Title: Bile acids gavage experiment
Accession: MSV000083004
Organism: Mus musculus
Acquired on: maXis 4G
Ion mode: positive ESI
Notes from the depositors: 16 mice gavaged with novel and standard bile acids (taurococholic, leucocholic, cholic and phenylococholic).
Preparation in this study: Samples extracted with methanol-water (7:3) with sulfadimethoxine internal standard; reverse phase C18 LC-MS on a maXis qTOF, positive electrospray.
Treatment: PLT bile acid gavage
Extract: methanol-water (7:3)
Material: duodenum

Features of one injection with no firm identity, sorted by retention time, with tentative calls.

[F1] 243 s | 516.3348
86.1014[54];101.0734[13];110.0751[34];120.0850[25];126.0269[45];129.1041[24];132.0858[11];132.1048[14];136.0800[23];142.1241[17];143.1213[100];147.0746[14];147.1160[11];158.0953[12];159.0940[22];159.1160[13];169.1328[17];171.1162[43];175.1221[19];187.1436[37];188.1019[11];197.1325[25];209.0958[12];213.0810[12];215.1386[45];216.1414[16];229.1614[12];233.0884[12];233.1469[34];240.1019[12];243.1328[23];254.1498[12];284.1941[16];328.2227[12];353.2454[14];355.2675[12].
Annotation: Best ion formula, uncertain: C24H46N5O7+. A better scan would help confirm this.

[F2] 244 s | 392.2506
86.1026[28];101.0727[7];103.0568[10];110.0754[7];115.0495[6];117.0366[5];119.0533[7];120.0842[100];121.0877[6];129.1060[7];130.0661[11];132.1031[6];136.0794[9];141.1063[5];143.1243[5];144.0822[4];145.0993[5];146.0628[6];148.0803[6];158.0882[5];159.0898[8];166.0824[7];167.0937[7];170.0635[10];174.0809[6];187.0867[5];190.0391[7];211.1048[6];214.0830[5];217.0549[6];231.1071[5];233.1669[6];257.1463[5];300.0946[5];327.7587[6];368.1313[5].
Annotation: Composition C21H34N3O4+; not identified further. A better scan would help confirm this. Much of the strong signal is not assigned to this ion.

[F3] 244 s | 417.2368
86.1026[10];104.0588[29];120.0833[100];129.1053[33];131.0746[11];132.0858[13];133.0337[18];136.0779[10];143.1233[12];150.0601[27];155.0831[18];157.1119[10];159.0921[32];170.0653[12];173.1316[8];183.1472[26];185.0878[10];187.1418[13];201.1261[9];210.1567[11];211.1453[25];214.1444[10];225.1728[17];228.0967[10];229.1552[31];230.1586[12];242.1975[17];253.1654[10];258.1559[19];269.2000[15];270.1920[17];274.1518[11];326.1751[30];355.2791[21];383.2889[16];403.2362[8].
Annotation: Losses from the precursor: C3H9NO2 to 326.1751. Small ions: 159.0921 C10H11N2+. Often a marker: 159.0921 (tryptophan immonium); isomers are possible. No formula scored well. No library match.

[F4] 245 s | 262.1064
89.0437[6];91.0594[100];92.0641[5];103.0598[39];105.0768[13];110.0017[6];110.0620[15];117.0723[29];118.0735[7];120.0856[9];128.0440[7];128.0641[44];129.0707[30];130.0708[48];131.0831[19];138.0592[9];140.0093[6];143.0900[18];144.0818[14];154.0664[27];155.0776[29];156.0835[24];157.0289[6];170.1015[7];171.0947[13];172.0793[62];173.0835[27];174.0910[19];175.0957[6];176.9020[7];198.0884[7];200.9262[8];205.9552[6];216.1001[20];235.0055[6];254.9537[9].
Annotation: Best ion formula, uncertain: C14H16NO4+. A better scan would help confirm this. Much of the strong signal is not assigned to this ion.

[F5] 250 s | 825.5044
147.0793[7];148.0049[9];211.1466[6];215.1379[5];227.1752[15] <C12H23N2O2+>;243.1347[7];284.1225[27];285.1286[5];326.1714[11];340.2530[5];397.2041[28];398.2116[7];462.2645[7] <C17H40N3O11+>;468.2451[7];473.2409[5];480.2718[10] <C24H38N3O7+>;486.2562[100] <C21H36N5O8+>;487.2571[29];489.2422[5];500.2113[5];510.2970[5];520.2751[6];525.2559[6] <C24H37N4O9+>;536.2357[5] <C24H34N5O9+>;538.2797[15] <C26H40N3O9+>;539.2827[5];554.2498[10] <C24H36N5O10+>;560.2585[19] <C23H38N5O11+>;561.2590[9];562.2828[23] <C22H40N7O10+>;599.3374[14];623.3751[11];822.8976[11];823.4008[6];823.8887[8];825.5099[18] <precursor>.
Annotation: Best ion formula, uncertain: C39H69N8O11+. A better scan would help confirm this.

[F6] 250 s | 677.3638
86.1043[11];110.0742[6];120.0822[25];121.0899[6];143.1213[12];147.1080[6];155.0829[60];156.0862[8];177.1035[9] <C10H13N2O+>;187.1023[8] <C7H15N4S+>;197.1322[9] <C15H17+>;199.1837[12];201.1193[7];205.0954[15];215.1343[8];227.1753[14] <C12H23N2O2+>;229.1520[8];231.1251[6] <C12H15N4O+>;237.1260[6];244.1265[6] <C5H18N5O6+>;249.1317[6];255.1764[6];263.1301[8];274.1529[21];297.1265[40];298.1286[6];302.1469[46] <C11H20N5O5+>;303.1511[10];354.1453[12];387.2416[8];451.1963[100];452.2084[15];453.1754[6];480.2773[8];538.2729[6];554.2427[9].
Annotation: Ion C33H53N6O7S+, likely [M+H]+ of C33H52N6O7S; structure open. Likely class: Polypeptides.

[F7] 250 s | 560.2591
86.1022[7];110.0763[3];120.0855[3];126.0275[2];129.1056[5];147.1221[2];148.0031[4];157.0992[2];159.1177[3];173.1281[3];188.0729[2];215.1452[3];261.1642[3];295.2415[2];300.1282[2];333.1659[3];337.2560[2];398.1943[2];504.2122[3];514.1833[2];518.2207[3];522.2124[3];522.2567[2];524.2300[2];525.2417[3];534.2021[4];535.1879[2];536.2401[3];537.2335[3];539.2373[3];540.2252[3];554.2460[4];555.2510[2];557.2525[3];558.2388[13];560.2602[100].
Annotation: Small ions: 159.1177 C12H15+. No formula scored well. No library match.

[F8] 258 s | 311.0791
80.0550[2];82.0326[4];85.0317[2];92.0558[20];99.0605[4];108.0479[52] <C3H10NOS+>;109.0479[5];110.0659[7];111.0237[2];113.0426[3];120.0877[3];127.0547[3];128.0550[3];136.1153[3];140.0493[7];141.0573[10] <C10H7N+•>;149.0221[2];154.0633[20] <C8H10O3+•>;155.0709[4] <C8H11O3+>;156.0128[14];156.0793[100];157.0829[5];157.1077[3];170.1096[3];172.0534[3];172.0795[4];173.0584[29] <C9H7N3O+•>;183.9877[2];200.0766[2];218.0226[3];227.0891[2];230.0815[5];245.1025[15] <C12H13N4O2+ (H2O2S lost)>;246.1030[2];251.1321[2];270.0561[2].
Annotation: Likely Sulfadimethoxine, COc1cc(NS(=O)(=O)c2ccc(N)cc2)nc(OC)n1 (C12H14N4O4S, [M+H]+). Likely class: Benzene and substituted derivatives.
Structure candidates for C12H14N4O4S [M+H]+, most likely first: Sulfadimethoxine, COc1cc(NS(=O)(=O)c2ccc(N)cc2)nc(OC)n1: 0.78 | Sulfadoxine, COc1ncnc(NS(=O)(=O)c2ccc(N)cc2)c1OC: 0.08 | sulphamoprine, COc1cc(OC)nc(NS(=O)(=O)c2ccc(N)cc2)n1: 0.07 | something else: 0.07

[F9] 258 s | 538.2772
126.0260[4];148.0063[100] <C4H6NO3S+>;149.0078[4];150.0037[5] <C3H4NO6+>;159.1191[2];319.2420[1];324.1215[1];335.2335[1];337.2532[3];355.2655[2];376.2583[2];393.2396[4];394.2600[1];395.2561[5];396.2595[1];411.2487[26];412.2522[8];413.2627[8];414.2675[1];462.2677[2];480.2768[1];484.2507[6];485.2493[2];500.2406[2];501.2398[1];502.2567[13];503.2635[5];504.2572[2];518.2491[6];519.2327[2];520.2666[9];521.2720[3];522.2737[1];536.2485[6];538.2755[6] <precursor>.
Annotation: Likely Taurocholic acid, CC(CCC(=O)NCCS(=O)(=O)O)C1CCC2C3C(O)CC4CC(O)CCC4(C)C3CC(O)C12C or a close isomer (C26H45NO7S, [M+Na]+). Likely class: Steroids and steroid derivatives.
Structure candidates for C26H45NO7S [M+Na]+, most likely first: taurohyocholic acid, CC(CCC(=O)NCCS(=O)(=O)O)C1CCC2C3C(O)C(O)C4CC(O)CCC4(C)C3CCC12C: 0.16 | Taurocholic acid, CC(CCC(=O)NCCS(=O)(=O)O)C1CCC2C3C(O)CC4CC(O)CCC4(C)C3CC(O)C12C: 0.12 | CC(CCC(=O)NCCS(=O)(=O)O)C1CCC2C3CC(O)C4CC(O)CCC4(C)C3CC(O)C12C: 0.04 | CC(CCC(=O)NCCS(=O)(=O)O)C1CCC2C3C(O)CC4CC(O)CCC4(C)C3C(O)CC12C: 0.03 | something else: 0.65

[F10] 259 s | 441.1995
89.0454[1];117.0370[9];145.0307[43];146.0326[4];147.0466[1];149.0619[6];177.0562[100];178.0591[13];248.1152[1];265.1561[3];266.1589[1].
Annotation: Best ion formula, uncertain: C24H29N2O6+. A better scan would help confirm this.

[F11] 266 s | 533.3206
126.0236[62];147.1182[14];148.0073[100] <C4H6NO3S+>;157.1063[10];159.1200[13] <C9H19S+>;173.1357[11] <C10H21S+>;175.1147[10] <C9H19OS+>;175.1524[9] <C10H23S+>;177.1269[10] <C12H17O+>;189.1315[10] <C10H21OS+>;197.1301[11];199.1443[9] <C10H19N2O2+>;208.0644[16] <C7H14NO4S+>;209.1353[10] <C13H21S+>;227.1454[18];227.1808[10] <C17H23+>;253.1628[11] <C15H25OS+>;317.2267[11] <C16H33N2O2S+>;319.2396[18] <C19H31N2O2+>;335.2351[43];337.2497[33] <C19H33N2O3+>;338.2522[10];353.2476[34];355.2592[19] <C19H35N2O4+>;393.2383[23];411.2490[82] <C21H35N2O6+>;460.2477[19] <C23H40O7S+•>;461.2496[10];462.2673[48] <C26H40NO4S+ (H9NO3 lost)>;463.2544[9];478.2573[19];480.2803[28] <C26H42NO5S+ (2 H2O + NH3 lost)>;481.2809[10];496.2680[15];500.2383[10];518.2549[27].
Annotation: [M+NH4]+ of C26H45NO7S; a weak lead is Taurocholic acid, CC(CCC(=O)NCCS(=O)(=O)O)C1CCC2C3C(O)CC4CC(O)CCC4(C)C3CC(O)C12C or something close to it. Likely class: Steroids and steroid derivatives.
Structure candidates for C26H45NO7S [M+NH4]+, most likely first: taurohyocholic acid, CC(CCC(=O)NCCS(=O)(=O)O)C1CCC2C3C(O)C(O)C4CC(O)CCC4(C)C3CCC12C: 0.14 | CC(CCC(=O)NCCS(=O)(=O)O)C1CCC2C3(O)CCC4CC(O)CCC4(C)C3CC(O)C12C: 0.08 | CC(CCC(=O)NCCS(=O)(=O)O)C1CCC2C3C(O)CC4CC(O)CCC4(C)C3(O)CCC12C: 0.04 | CC(CCC(=O)NCCS(=O)(=O)O)C1CCC2(O)C3C(O)CC4CC(O)CCC4(C)C3CCC12C: 0.04 | Taurocholic acid, CC(CCC(=O)NCCS(=O)(=O)O)C1CCC2C3C(O)CC4CC(O)CCC4(C)C3CC(O)C12C: 0.03 | something else: 0.67

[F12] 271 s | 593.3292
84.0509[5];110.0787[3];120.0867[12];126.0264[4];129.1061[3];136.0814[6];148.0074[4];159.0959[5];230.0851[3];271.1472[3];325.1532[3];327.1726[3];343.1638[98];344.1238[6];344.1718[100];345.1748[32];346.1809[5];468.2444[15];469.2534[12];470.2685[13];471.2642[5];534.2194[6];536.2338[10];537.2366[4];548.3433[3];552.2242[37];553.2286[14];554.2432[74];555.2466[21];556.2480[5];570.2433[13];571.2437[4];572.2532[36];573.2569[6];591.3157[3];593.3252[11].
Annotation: Ion C33H45N4O6+, likely [M+H]+ of C33H44N4O6; structure open.

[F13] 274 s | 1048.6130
337.2504[8] <C19H33N2O3+>;338.2581[5] <C22H32N3+>;460.2484[3];462.2641[96];463.2683[33];464.2676[10];480.2732[94];481.2768[42];482.2803[14];483.2780[3];498.2867[100];499.2879[28];500.2887[12];501.2849[3];502.2647[4];516.2971[83];517.3008[26];518.2975[5];520.2739[9];522.2786[3];533.3234[23];534.3297[8];535.3269[3];536.2626[10];538.2784[78];539.2819[14];540.2748[3];540.2997[3];560.2692[3];1016.5966[4];1031.4863[3];1031.5885[37] <C52H91N2O14S2+ (NH3 lost)>;1032.5986[22] <C52H92N2O14S2+•>;1033.5140[6];1033.5985[7];1034.6007[6].
Annotation: Best ion formula, uncertain: C52H94N3O14S2+. This ion alone may not settle the call.

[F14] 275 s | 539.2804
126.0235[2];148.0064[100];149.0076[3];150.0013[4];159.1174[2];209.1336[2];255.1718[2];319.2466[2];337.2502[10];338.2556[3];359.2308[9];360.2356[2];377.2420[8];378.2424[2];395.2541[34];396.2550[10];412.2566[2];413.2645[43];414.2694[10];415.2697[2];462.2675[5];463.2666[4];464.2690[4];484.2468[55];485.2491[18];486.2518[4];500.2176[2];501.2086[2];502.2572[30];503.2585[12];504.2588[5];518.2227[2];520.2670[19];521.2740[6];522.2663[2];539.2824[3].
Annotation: [M+Na]+ of C26H45NO7S; a weak lead is Taurocholic acid, CC(CCC(=O)NCCS(=O)(=O)O)C1CCC2C3C(O)CC4CC(O)CCC4(C)C3CC(O)C12C or something close to it. The selected precursor is its M+1 isotope peak.

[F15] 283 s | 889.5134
227.1756[12] <C12H23N2O2+>;229.1515[8];302.1503[100] <C16H20N3O3+>;303.1493[17] <C20H19N2O+>;312.2314[9];326.2410[35] <C12H32N5O5+>;337.2558[9] <C13H33N6O4+>;376.2202[19] <C15H30N5O6+>;397.3234[20];425.3078[25];426.3085[12];447.2962[7];461.3035[8];462.2630[61];463.2701[15];464.2802[9];465.2130[54];466.2097[11];475.2907[10];484.2585[7];489.3057[22];490.3044[11];498.2823[14];502.2489[6];520.2578[9];538.2745[18] <C26H40N3O9+>;539.2835[7];543.3401[7];554.2439[8];560.2698[12] <C27H38N5O8+>;560.3739[11];561.2628[6] <C32H37N2O7+>;561.3736[8];588.3756[46];589.3774[23];887.4324[40].
Annotation: Ion C47H69N8O9+, likely [M+H]+ of C47H68N8O9; structure open.
Structure candidates for C47H68N8O9 [M+H]+, most likely first: CC(C)CC(N)C(=O)NC(CC(C)C)C(=O)NC(C(=O)NC(C(=O)NC(Cc1ccc(O)cc1)C(=O)N1CCCC1C(=O)NC(Cc1c[nH]c2ccccc12)C(=O)O)C(C)C)C(C)C: 0.43 | something else: 0.57

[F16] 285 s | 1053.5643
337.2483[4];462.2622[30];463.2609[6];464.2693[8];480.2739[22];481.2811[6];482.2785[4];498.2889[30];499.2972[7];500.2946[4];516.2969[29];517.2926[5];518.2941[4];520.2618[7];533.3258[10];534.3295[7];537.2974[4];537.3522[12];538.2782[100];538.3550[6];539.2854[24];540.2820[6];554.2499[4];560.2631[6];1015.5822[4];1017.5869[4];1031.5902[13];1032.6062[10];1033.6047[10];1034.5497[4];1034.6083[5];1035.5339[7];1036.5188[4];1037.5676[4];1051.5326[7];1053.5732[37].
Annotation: Composition C52H90N2NaO14S2+; not identified further. Much of the strong signal is not assigned to this ion.
